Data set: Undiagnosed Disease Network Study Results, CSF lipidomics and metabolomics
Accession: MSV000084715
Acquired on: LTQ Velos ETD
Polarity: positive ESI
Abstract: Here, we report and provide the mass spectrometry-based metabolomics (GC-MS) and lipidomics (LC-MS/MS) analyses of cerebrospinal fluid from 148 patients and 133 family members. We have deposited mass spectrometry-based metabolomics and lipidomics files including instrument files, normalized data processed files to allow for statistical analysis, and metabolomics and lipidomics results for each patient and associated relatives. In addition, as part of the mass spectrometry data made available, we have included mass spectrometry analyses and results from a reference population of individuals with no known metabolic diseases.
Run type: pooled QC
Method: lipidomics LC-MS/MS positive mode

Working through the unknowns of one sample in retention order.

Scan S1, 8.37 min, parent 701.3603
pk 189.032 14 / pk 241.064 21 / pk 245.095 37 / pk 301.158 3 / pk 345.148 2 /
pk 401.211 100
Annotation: Tentative composition C35H59O10P2+.
Annotated peaks: 189.032 C7H10O4P+ | 241.064 C11H14O4P+ | 245.095 C11H18O4P+ | 401.211 C20H34O6P+

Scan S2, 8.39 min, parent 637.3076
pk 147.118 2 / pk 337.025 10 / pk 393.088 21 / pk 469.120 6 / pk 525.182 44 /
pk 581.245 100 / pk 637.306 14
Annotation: Formula candidates: C29H49O15+ 0.81. The first would be C29H48O15 as [M+H]+. Assuming C29H49O15+: peaks explained: 581.245 C25H41O15+, 525.182 C21H33O15+, 469.120 C17H25O15+, 393.088 C11H21O15+, 337.025 C7H13O15+. Neutral losses: C4H8 to 581.245.

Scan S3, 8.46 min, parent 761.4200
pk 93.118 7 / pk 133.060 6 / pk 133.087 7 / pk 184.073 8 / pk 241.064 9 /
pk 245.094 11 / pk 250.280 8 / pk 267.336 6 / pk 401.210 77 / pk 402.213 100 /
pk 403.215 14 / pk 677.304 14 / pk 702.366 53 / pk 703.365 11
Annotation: Fragments with one fitting formula: 133.087 C6H13O3+.
